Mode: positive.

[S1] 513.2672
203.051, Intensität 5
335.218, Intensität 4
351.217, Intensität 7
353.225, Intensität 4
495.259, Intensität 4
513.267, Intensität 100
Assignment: C24H42NaO10+; most likely C24H42O10 as [M+Na]+. No structure assigned. Retention time: 287 s.

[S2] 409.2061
114.091, Intensität 11 [C6H12NO+]
120.082, Intensität 29
129.102, Intensität 15 [C6H13N2O+]
136.072, Intensität 14 [C3H10N3O3+]
140.072, Intensität 12
159.112, Intensität 100 [C7H15N2O2+]
160.114, Intensität 13
166.085, Intensität 40 [C9H12NO2+]
171.149, Intensität 12 [C9H19N2O+]
173.136, Intensität 10
177.100, Intensität 16 [C8H14N2NaO+]
183.080, Intensität 12 [C13H11O+]
184.075, Intensität 14 [C12H10NO+]
187.106, Intensität 16 [C6H16N2NaO3+]
193.100, Intensität 11
362.200, Intensität 27
Assignment: Ion formula probably C17H30N4NaO6+. This ion alone may not settle the call. Estimated probability 0.57. Retention time: 214 s.

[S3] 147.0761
69.034, Intensität 4
84.044, Intensität 100 [C4H6NO+ (loss of CH5NO2)]
84.080, Intensität 11
85.028, Intensität 6 [C4H5O2+ (loss of CH6N2O)]
85.050, Intensität 7
86.060, Intensität 5 [C4H8NO+ (loss of CH3NO2)]
91.054, Intensität 6
112.111, Intensität 5
130.049, Intensität 12 [C5H8NO3+ (loss of NH3)]
Assignment: Likely Glutamine, NC(=O)CCC(N)C(=O)O (C5H10N2O3, [M+H]+). Likely class: Carboxylic acids and derivatives. Estimated probability 0.86. Retention time: 21 s.
Chance of each structure for C5H10N2O3 [M+H]+: 86% Glutamine, NC(=O)CCC(N)C(=O)O | 14% other

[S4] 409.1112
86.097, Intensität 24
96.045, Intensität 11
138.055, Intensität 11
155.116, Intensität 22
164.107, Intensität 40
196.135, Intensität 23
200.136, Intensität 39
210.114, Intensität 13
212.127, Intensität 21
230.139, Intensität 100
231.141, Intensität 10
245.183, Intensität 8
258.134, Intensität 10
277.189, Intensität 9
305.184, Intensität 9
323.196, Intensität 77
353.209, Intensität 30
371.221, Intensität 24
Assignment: By mass alone: 164.107 C10H14NO+, 138.055 C7H8NO2+, 86.097 C5H12N+. Retention time: 196 s.

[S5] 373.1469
111.082, Intensität 5
131.001, Intensität 6
246.915, Intensität 5
247.934, Intensität 6
271.043, Intensität 5 [C9H12NaO8+]
271.936, Intensität 6
287.149, Intensität 12 [C14H23O6+ (loss of CH3NaO3)]
307.950, Intensität 5
329.157, Intensität 42 [C14H26NaO7+ (loss of CO2)]
330.157, Intensität 5
331.954, Intensität 7
373.146, Intensität 100 [C15H26NaO9+ (precursor)]
Assignment: Ion formula probably C15H26NaO9+. Estimated probability 0.77. Retention time: 269 s.

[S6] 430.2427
81.070, Intensität 4 [C6H9+]
99.045, Intensität 6 [C5H7O2+]
102.091, Intensität 4 [C5H12NO+]
115.039, Intensität 16 [C5H7O3+]
123.116, Intensität 14 [C9H15+]
159.065, Intensität 33 [C7H11O4+]
176.093, Intensität 5
216.123, Intensität 100 [C10H18NO4+]
217.124, Intensität 14
242.137, Intensität 7
267.122, Intensität 4 [C14H19O5+]
430.245, Intensität 9 [C21H36NO8+ (precursor)]
Assignment: Likely COC(=O)CCC(=O)OCCN1C(C)(C)CC(OC(=O)CCC(=O)OC)CC1(C)C (C21H35NO8, [M+H]+). Likely class: Carboxylic acids and derivatives. Estimated probability 0.78. Retention time: 245 s.
Chance of each structure for C21H35NO8 [M+H]+: 78% COC(=O)CCC(=O)OCCN1C(C)(C)CC(OC(=O)CCC(=O)OC)CC1(C)C | 22% other

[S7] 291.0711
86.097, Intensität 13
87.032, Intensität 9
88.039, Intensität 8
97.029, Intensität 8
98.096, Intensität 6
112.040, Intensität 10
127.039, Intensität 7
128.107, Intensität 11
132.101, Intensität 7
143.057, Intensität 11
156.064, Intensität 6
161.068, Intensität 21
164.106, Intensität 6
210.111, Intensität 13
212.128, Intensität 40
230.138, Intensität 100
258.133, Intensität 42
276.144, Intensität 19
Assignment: Composition C10H12N4NaO5+; not identified further. Some main peaks are unassigned, so the spectrum may be mixed. Retention time: 29 s.

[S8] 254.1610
91.054, Intensität 5 [C7H7+]
98.062, Intensität 8
110.069, Intensität 5
119.048, Intensität 14 [C6H5N3+•]
120.081, Intensität 29 [C8H10N+]
121.052, Intensität 6
123.044, Intensität 16 [C7H7O2+]
125.071, Intensität 13 [C6H9N2O+]
129.102, Intensität 6 [C6H13N2O+]
136.076, Intensität 41 [C8H10NO+]
136.928, Intensität 4
147.042, Intensität 4
165.055, Intensität 9
167.118, Intensität 42 [C9H15N2O+ (loss of C2H5N3O)]
182.079, Intensität 5
195.113, Intensität 100 [C10H15N2O2+ (loss of CH5N3)]
196.115, Intensität 10
254.160, Intensität 12 [C11H20N5O2+ (precursor)]
Assignment: Tentatively Verpacamide A, NC(N)=NCCCC1NC(=O)C2CCCN2C1=O or a related isomer (C11H19N5O2, [M+H]+). Likely class: Carboxylic acids and derivatives. Estimated probability 0.69. Retention time: 34 s.
Chance of each structure for C11H19N5O2 [M+H]+: 69% Verpacamide A, NC(N)=NCCCC1NC(=O)C2CCCN2C1=O | 31% other

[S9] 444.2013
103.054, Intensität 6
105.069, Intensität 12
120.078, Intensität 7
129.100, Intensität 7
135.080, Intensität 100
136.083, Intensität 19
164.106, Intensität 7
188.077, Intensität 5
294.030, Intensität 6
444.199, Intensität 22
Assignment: By mass alone: 105.069 C8H9+, 103.054 C8H7+. Retention time: 242 s.

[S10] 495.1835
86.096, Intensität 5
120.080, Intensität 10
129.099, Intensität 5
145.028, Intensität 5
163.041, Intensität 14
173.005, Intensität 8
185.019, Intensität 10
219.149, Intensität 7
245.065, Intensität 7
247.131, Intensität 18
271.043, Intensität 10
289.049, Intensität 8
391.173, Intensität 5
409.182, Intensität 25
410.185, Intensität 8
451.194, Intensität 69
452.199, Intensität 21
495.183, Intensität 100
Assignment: Neutral losses: CO2 to 451.194, C3H2O3 to 409.182. By mass alone: 86.096 C5H12N+. Retention time: 232 s.

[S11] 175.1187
70.065, Intensität 100 [C4H8N+]
72.080, Intensität 5
116.071, Intensität 15 [C5H10NO2+ (loss of CH5N3)]
130.097, Intensität 30 [C5H12N3O+ (loss of CH3NO)]
158.094, Intensität 5
175.118, Intensität 10 [C6H15N4O2+ (precursor)]
Assignment: Likely Arginine, NC(N)=NCCCC(N)C(=O)O (C6H14N4O2, [M+H]+). Likely class: Carboxylic acids and derivatives. Estimated probability 0.85. Retention time: 19 s.
Chance of each structure for C6H14N4O2 [M+H]+: 85% Arginine, NC(N)=NCCCC(N)C(=O)O | 15% other

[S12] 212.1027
95.060, Intensität 24 [C5H7N2+]
96.068, Intensität 39
97.075, Intensität 6 [C5H9N2+]
109.076, Intensität 100 [C6H9N2+]
121.069, Intensität 5
124.086, Intensität 12 [C6H10N3+ (loss of C3H4O3)]
125.070, Intensität 5 [C6H9N2O+ (loss of C3H5NO2)]
126.102, Intensität 10 [C6H12N3+ (loss of C3H2O3)]
135.053, Intensität 5
153.065, Intensität 24 [C7H9N2O2+ (loss of C2H5NO)]
166.097, Intensität 7 [C8H12N3O+ (loss of CH2O2)]
168.113, Intensität 6 [C8H14N3O+ (loss of CO2)]
170.093, Intensität 8
212.101, Intensität 7 [C9H14N3O3+ (precursor)]
Assignment: Likely N-Acetyl-3-methylhistidine, CC(=O)NC(Cc1cncn1C)C(=O)O (C9H13N3O3, [M+H]+). Likely class: Carboxylic acids and derivatives. Estimated probability 0.78. Retention time: 14 s.
Chance of each structure for C9H13N3O3 [M+H]+: 78% N-Acetyl-3-methylhistidine, CC(=O)NC(Cc1cncn1C)C(=O)O | 3% N-Acetyl-1-methyl-histidine, CC(=O)NC(Cc1cn(C)cn1)C(=O)O | 19% other

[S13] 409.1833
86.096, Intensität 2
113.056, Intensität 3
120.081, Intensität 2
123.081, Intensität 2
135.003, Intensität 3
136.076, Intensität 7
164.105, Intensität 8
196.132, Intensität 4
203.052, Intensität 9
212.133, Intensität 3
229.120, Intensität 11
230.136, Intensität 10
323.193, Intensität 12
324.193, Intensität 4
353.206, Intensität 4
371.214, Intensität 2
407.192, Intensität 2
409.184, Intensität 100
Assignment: Neutral losses: C6H12O6 to 229.120. By mass alone: 86.096 C5H12N+. Retention time: 207 s.

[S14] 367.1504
118.064, Intensität 17 [C8H8N+]
130.065, Intensität 25 [C9H8N+ indolylmethyl (quinolinium)]
132.081, Intensität 19 [C9H10N+]
144.081, Intensität 32 [C10H10N+]
146.061, Intensität 79 [C9H8NO+]
156.080, Intensität 47
168.080, Intensität 19 [C12H10N+]
170.060, Intensität 18 [C11H8NO+]
172.061, Intensität 12 [C7H10NO4+]
183.092, Intensität 24 [C12H11N2+]
188.070, Intensität 100 [C11H10NO2+]
189.075, Intensität 13
202.078, Intensität 11 [C16H10+•]
218.066, Intensität 17 [C8H12NO6+]
229.097, Intensität 43 [C13H13N2O2+]
258.113, Intensität 17 [C15H16NO3+]
303.134, Intensität 10 [C16H19N2O4+ (loss of CH2O2 + H2O)]
332.113, Intensität 29 [C17H18NO6+ (loss of H2O + NH3)]
Assignment: Likely 1-beta-D-Glucopyranosyl-L-tryptophan, NC(Cc1cn(C2OC(CO)C(O)C(O)C2O)c2ccccc12)C(=O)O (C17H22N2O7, [M+H]+). Likely class: Nucleoside and nucleotide analogues. Estimated probability 0.71. Retention time: 77 s.
Chance of each structure for C17H22N2O7 [M+H]+: 71% 1-beta-D-Glucopyranosyl-L-tryptophan, NC(Cc1cn(C2OC(CO)C(O)C(O)C2O)c2ccccc12)C(=O)O | 9% Tryptophan 2-C-mannoside, NC(Cc1c(C2OC(CO)C(O)C(O)C2O)[nH]c2ccccc12)C(=O)O | 20% other

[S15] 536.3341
104.108, Intensität 11 [C5H14NO+]
184.072, Intensität 100 [C5H15NO4P+]
185.075, Intensität 5
518.322, Intensität 14 [C26H49NO7P+ (loss of H2O)]
519.328, Intensität 4
Assignment: Tentatively the lipid LPC 18:2;O (C26H50NO8P, [M+H]+). Estimated probability 0.91. Retention time: 353 s.

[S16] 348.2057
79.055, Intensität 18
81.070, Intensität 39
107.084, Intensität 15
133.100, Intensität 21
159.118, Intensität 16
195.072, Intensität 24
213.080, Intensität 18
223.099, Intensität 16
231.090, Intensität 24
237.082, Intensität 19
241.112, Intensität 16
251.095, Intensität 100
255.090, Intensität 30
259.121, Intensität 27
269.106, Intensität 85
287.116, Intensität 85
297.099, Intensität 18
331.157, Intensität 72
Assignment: Likely metal adduct ion. Estimated probability 0.51. Retention time: 308 s.

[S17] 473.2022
95.086, Intensität 75 [C7H11+]
119.084, Intensität 20
123.081, Intensität 70 [C8H11O+]
124.082, Intensität 25
133.100, Intensität 22
135.117, Intensität 26 [C10H15+]
147.116, Intensität 17 [C11H15+]
149.096, Intensität 59 [C10H13O+]
151.074, Intensität 16 [C9H11O2+]
151.146, Intensität 20
161.132, Intensität 52 [C12H17+]
163.114, Intensität 17
165.126, Intensität 31 [C11H17O+]
189.127, Intensität 51 [C13H17O+]
201.122, Intensität 34
207.139, Intensität 100 [C13H19O2+]
208.143, Intensität 31
473.201, Intensität 19 [C22H33O11+ (precursor)]
Assignment: C22H33O11+; most likely C22H32O11 as [M+H]+. No structure assigned. Estimated probability 0.88. Retention time: 232 s.

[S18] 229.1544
70.066, Intensität 17 [C4H8N+ pyrrolinium (proline/pyrrolidine immonium)]
96.081, Intensität 8 [C6H10N+]
97.969, Intensität 5
110.071, Intensität 11
113.963, Intensität 5
114.056, Intensität 9
114.090, Intensität 4
116.070, Intensität 8 [C5H10NO2+]
118.943, Intensität 5
124.074, Intensität 7
136.930, Intensität 5
142.086, Intensität 100 [C7H12NO2+ (loss of C4H9NO)]
143.090, Intensität 9
152.080, Intensität 5
153.066, Intensität 6
212.131, Intensität 4
229.154, Intensität 91 [C11H21N2O3+ (precursor)]
Assignment: Likely Tmap, CC(C(=O)N1CCCC1C(=O)[O-])[N+](C)(C)C (C11H21N2O3, [M]+). A better scan would help confirm this. Estimated probability 0.73. Retention time: 30 s.
Chance of each structure for C11H20N2O3 [M]+: 73% Tmap, CC(C(=O)N1CCCC1C(=O)[O-])[N+](C)(C)C | 27% other

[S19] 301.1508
97.076, Intensität 9 [C5H9N2+]
120.080, Intensität 8 [C8H10N+]
123.057, Intensität 7
136.062, Intensität 8
138.066, Intensität 7 [C6H8N3O+]
140.081, Intensität 100 [C6H10N3O+]
141.066, Intensität 11 [C6H9N2O2+]
152.140, Intensität 5
164.082, Intensität 33 [C8H10N3O+]
166.060, Intensität 12 [C7H8N3O2+]
167.046, Intensität 7
176.080, Intensität 5
182.094, Intensität 6
184.073, Intensität 15 [C9H12O4+•]
194.090, Intensität 5
211.115, Intensität 11
227.072, Intensität 6
234.113, Intensität 6
Assignment: Ion formula probably C12H21N4O5+. Estimated probability 0.54. Retention time: 43 s.

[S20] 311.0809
92.049, Intensität 19 [C6H6N+]
108.044, Intensität 40 [C6H6NO+]
127.050, Intensität 4 [C5H7N2O2+]
141.053, Intensität 4
154.061, Intensität 12 [C6H8N3O2+]
155.068, Intensität 7
156.011, Intensität 38 [C6H6NO2S+]
156.076, Intensität 100 [C6H10N3O2+]
157.079, Intensität 7
173.058, Intensität 9
218.022, Intensität 9 [C6H8N3O4S+ (loss of C6H7N)]
230.080, Intensität 4
245.103, Intensität 11 [C12H13N4O2+ (loss of H2O2S)]
311.080, Intensität 15 [C12H15N4O4S+ (precursor)]
Assignment: Likely Sulfadimethoxine, COc1cc(NS(=O)(=O)c2ccc(N)cc2)nc(OC)n1 (C12H14N4O4S, [M+H]+). Likely class: Benzene and substituted derivatives. Estimated probability 0.79. Retention time: 274 s.
Chance of each structure for C12H14N4O4S [M+H]+: 79% Sulfadimethoxine, COc1cc(NS(=O)(=O)c2ccc(N)cc2)nc(OC)n1 | 9% sulphamoprine, COc1cc(OC)nc(NS(=O)(=O)c2ccc(N)cc2)n1 | 5% Sulfadoxine, COc1ncnc(NS(=O)(=O)c2ccc(N)cc2)c1OC | 7% other

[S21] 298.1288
103.056, Intensität 13
120.081, Intensität 41 [C8H10N+]
121.082, Intensität 15
130.065, Intensität 23 [C9H8N+]
131.057, Intensität 57
132.081, Intensität 31 [C9H10N+]
136.062, Intensität 29
140.082, Intensität 81
144.080, Intensität 27
156.080, Intensität 23 [C11H10N+]
162.090, Intensität 14
164.082, Intensität 28
166.060, Intensität 15
198.091, Intensität 19 [C13H12NO+]
216.103, Intensität 17
234.112, Intensität 100 [C13H16NO3+ (loss of CH2O2 + H2O)]
262.108, Intensität 50
280.116, Intensität 17
Assignment: C14H20NO6+; most likely C14H19NO6 as [M+H]+. No structure assigned. Likely class: Carboxylic acids and derivatives. A better scan would help confirm this. Estimated probability 0.92. Retention time: 45 s.
Chance of each structure for C14H19NO6 [M+H]+: 25% O=C(O)C(Cc1ccccc1)NCC1(O)OCC(O)C1O | 5% O=CC(NC(Cc1ccccc1)C(=O)O)C(O)C(O)CO (in silico) | 70% other

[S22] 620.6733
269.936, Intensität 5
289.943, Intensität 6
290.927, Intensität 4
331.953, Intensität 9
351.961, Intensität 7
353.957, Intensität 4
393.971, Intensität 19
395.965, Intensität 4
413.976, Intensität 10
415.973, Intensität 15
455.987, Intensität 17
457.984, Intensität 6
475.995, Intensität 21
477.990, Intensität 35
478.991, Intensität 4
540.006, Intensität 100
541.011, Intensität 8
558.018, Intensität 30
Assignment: Likely inorganic or metal-containing ion. Estimated probability 0.80. Retention time: 289 s.

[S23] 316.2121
72.080, Intensität 12 [C4H10N+]
81.071, Intensität 5 [C6H9+]
84.081, Intensität 7 [C5H10N+]
86.095, Intensität 7
87.044, Intensität 4 [C4H7O2+]
102.091, Intensität 100 [C5H12NO+]
114.091, Intensität 8 [C6H12NO+]
115.038, Intensität 6
123.116, Intensität 35 [C9H15+]
128.107, Intensität 13 [C7H14NO+]
159.112, Intensität 49
160.113, Intensität 4
173.128, Intensität 9
231.169, Intensität 4
316.211, Intensität 21 [C16H30NO5+ (precursor)]
Assignment: C16H30NO5+; most likely C16H29NO5 as [M+H]+. No structure assigned. A better scan would help confirm this. Estimated probability 0.85. Retention time: 191 s.
Chance of each structure for C16H29NO5 [M+H]+: 9% COC(=O)CCC(=O)OCCN1C(C)(C)CC(O)CC1(C)C | 3% CC1(C)CC(OC(=O)CCCC(=O)O)CC(C)(C)N1CCO (in silico) | 88% other

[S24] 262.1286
72.080, Intensität 7 [C4H10N+]
85.028, Intensität 8 [C4H5O2+]
86.097, Intensität 100 [C5H12N+]
87.099, Intensität 14
97.027, Intensität 6 [C5H5O2+]
112.041, Intensität 7
114.089, Intensität 6
122.069, Intensität 6
130.050, Intensität 18 [C5H8NO3+]
132.102, Intensität 45 [C6H14NO2+]
133.105, Intensität 6
136.061, Intensität 10 [C4H10NO4+]
182.116, Intensität 11
198.112, Intensität 7 [C10H16NO3+ (loss of CH2O2 + H2O)]
200.128, Intensität 26 [C10H18NO3+ (loss of CH2O3)]
216.123, Intensität 16 [C10H18NO4+ (loss of CH2O2)]
228.122, Intensität 10
244.121, Intensität 5
Assignment: C11H20NO6+; most likely C11H19NO6 as [M+H]+. No structure assigned. Likely class: Carboxylic acids and derivatives. Estimated probability 0.83. Retention time: 23 s.

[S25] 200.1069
91.056, Intensität 4
106.065, Intensität 17 [C7H8N+ (loss of C6H6O)]
107.073, Intensität 19 [C7H9N+•]
108.044, Intensität 19 [C6H6NO+ (loss of C7H8)]
109.052, Intensität 100 [C6H7NO+•]
110.056, Intensität 9
167.076, Intensität 6
185.084, Intensität 9
200.106, Intensität 31 [C13H14NO+ (precursor)]
Assignment: Tentatively 3-(4-methylanilino)phenol, Cc1ccc(Nc2cccc(O)c2)cc1 or a related isomer (C13H13NO, [M+H]+). Likely class: Benzene and substituted derivatives. Estimated probability 0.51. Retention time: 346 s.

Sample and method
Source given for the study: food metagenome
MS platform: maXis
Preparation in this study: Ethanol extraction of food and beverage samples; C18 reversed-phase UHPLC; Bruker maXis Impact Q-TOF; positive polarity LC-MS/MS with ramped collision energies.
Extract: ethanol
Method: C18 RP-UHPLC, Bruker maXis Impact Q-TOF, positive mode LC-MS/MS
Material: food and beverage
Data set: Global Foodomics dataset 3500
Keywords: food
Repository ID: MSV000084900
